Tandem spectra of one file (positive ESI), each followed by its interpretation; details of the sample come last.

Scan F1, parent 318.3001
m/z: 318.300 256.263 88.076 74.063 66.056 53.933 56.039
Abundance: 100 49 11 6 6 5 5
ion: [precursor] [C16H34NO+ loss of C2H6O2] [C4H10NO+] - - - -
Annotation: Ion C18H40NO3+, likely [M+H]+ of C18H39NO3; structure open. Likely class: Organonitrogen compounds. RT 301 s.

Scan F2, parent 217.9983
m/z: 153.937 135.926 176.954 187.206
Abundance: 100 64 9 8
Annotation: Likely inorganic or metal-containing ion. RT 330 s.

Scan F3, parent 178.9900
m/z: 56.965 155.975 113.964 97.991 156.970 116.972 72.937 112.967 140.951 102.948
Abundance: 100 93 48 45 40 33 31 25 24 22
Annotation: Likely inorganic or metal-containing ion. RT 481 s.

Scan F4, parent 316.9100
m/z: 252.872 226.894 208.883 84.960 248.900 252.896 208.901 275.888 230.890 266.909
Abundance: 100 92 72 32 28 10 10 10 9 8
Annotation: Likely inorganic or metal-containing ion. RT 720 s.

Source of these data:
Source: Mus musculus
Instrument: Q Exactive
Sex: female
Extract: methanol-water (1:1)
Method: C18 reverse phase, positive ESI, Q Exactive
Project: ABX 3D Mouse Plates 17-21
